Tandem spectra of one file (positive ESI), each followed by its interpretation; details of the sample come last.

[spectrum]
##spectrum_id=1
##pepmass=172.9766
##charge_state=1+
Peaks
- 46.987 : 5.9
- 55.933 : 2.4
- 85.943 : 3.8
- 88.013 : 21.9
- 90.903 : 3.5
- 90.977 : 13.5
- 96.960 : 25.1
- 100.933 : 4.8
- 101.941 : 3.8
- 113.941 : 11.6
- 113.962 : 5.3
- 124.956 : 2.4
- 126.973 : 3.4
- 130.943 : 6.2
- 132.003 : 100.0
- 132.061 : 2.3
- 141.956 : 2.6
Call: Reads as inorganic or metal-containing ion. A better scan would help confirm this. Estimated probability 0.78. Retention time: 2.0 min.

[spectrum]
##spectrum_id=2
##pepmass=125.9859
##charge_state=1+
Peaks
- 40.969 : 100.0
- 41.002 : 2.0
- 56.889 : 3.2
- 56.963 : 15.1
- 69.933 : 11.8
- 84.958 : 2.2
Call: Reads as inorganic or metal-containing ion. Estimated probability 0.80. Retention time: 2.0 min.

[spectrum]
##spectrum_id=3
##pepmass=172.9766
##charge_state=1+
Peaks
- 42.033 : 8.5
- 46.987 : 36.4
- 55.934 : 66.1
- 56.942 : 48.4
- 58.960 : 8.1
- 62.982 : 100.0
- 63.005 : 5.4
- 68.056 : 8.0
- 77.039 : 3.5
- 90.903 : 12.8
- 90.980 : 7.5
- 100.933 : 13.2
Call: Reads as inorganic or metal-containing ion. Estimated probability 0.80. Retention time: 2.0 min.

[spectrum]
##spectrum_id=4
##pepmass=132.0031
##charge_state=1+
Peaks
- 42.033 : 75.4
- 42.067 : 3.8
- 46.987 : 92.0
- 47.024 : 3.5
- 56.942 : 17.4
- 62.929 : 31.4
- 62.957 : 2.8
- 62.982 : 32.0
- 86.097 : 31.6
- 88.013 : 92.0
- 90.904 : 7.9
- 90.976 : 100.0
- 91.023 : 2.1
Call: Probably not a sample metabolite as such: salt cluster ion, C3H4NO2Na2+. A better scan would help confirm this. Estimated probability 0.95. Retention time: 2.1 min.

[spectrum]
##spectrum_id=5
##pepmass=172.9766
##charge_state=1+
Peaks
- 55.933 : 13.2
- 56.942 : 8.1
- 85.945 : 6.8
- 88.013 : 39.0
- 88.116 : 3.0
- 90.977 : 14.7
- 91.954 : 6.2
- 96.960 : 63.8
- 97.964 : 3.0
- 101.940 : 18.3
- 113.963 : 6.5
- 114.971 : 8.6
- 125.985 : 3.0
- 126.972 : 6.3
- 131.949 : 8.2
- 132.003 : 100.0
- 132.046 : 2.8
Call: Reads as inorganic or metal-containing ion. Estimated probability 0.80. Retention time: 1.9 min.

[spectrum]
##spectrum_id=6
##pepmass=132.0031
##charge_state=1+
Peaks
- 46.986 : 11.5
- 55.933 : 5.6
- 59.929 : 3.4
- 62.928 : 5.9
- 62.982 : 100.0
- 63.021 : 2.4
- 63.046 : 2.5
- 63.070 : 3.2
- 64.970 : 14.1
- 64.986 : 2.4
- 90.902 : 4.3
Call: Reads as inorganic or metal-containing ion. Estimated probability 0.80. Retention time: 2.0 min.

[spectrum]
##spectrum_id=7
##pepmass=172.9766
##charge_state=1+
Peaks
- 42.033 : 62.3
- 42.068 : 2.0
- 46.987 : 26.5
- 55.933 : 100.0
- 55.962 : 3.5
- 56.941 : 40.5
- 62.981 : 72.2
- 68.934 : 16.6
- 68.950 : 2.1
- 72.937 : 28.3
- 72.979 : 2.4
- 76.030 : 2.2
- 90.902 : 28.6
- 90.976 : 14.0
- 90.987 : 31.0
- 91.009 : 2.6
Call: Reads as inorganic or metal-containing ion. Estimated probability 0.80. Retention time: 2.0 min.

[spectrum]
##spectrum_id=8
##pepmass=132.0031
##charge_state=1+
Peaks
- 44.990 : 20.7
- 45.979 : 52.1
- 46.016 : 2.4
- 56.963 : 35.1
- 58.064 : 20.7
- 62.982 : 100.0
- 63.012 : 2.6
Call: Reads as inorganic or metal-containing ion. Estimated probability 0.80. Retention time: 2.1 min.

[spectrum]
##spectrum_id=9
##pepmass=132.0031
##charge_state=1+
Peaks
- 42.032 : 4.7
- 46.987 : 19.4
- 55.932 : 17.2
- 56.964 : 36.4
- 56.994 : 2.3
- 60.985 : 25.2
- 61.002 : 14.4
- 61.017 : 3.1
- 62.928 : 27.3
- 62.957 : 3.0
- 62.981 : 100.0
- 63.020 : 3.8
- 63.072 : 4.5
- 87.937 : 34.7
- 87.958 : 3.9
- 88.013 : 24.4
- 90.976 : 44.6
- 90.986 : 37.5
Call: Reads as inorganic or metal-containing ion. A better scan would help confirm this. Estimated probability 0.78. Retention time: 2.0 min.

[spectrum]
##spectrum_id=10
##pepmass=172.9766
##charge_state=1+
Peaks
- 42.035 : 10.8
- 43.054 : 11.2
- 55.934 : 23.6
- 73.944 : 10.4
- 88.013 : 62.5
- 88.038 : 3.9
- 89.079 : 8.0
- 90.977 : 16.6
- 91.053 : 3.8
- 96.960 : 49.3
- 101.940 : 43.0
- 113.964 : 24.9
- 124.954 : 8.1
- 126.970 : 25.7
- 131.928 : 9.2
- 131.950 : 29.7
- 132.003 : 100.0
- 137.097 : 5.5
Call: Reads as inorganic or metal-containing ion. Estimated probability 0.80. Retention time: 2.0 min.

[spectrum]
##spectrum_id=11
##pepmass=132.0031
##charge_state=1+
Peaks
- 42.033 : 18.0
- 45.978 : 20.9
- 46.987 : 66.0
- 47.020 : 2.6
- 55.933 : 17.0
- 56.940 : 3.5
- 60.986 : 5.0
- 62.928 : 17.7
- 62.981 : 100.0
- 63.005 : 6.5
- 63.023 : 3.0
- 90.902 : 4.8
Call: Reads as inorganic or metal-containing ion. Estimated probability 0.80. Retention time: 1.9 min.

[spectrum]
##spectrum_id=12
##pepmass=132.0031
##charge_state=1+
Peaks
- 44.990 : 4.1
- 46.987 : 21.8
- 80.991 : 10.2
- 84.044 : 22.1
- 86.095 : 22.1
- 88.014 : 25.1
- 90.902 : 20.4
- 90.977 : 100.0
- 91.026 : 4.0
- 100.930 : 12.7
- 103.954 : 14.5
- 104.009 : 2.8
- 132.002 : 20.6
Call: Probably not a sample metabolite as such: salt cluster ion, C3H4NO2Na2+. Estimated probability 0.97. Retention time: 1.9 min.

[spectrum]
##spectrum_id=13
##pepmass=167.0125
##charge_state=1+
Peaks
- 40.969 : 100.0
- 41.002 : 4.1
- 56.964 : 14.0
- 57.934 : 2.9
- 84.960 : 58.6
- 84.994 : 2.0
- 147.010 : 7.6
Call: Reads as inorganic or metal-containing ion. Estimated probability 0.80. Retention time: 2.0 min.

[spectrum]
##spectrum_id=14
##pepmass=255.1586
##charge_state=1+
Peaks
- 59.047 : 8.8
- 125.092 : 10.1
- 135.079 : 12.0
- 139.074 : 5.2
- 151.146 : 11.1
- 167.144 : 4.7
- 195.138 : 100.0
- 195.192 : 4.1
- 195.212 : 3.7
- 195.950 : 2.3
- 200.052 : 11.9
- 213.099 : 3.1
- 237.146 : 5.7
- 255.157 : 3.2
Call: Tentative composition C14H23O4+. A better scan would help confirm this. Estimated probability 0.80. Retention time: 2.0 min.
Peaks:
- 135.079 C9H11O+
- 139.074 C8H11O2+
- 167.144 C11H19O+
- 195.138 C12H19O2+
- 255.157 C14H23O4+ (precursor)

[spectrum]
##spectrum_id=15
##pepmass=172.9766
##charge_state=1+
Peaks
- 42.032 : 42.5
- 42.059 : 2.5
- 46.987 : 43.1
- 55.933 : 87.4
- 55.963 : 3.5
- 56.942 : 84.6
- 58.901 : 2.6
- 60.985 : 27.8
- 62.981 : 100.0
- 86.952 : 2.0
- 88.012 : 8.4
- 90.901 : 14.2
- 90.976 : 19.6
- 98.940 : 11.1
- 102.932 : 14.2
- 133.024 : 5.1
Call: Reads as inorganic or metal-containing ion. Estimated probability 0.80. Retention time: 1.9 min.

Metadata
Organism or sample type: Thapsia garganica
Preparation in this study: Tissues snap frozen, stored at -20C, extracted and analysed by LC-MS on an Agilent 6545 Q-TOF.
Project: Thapsia Chemical Defense
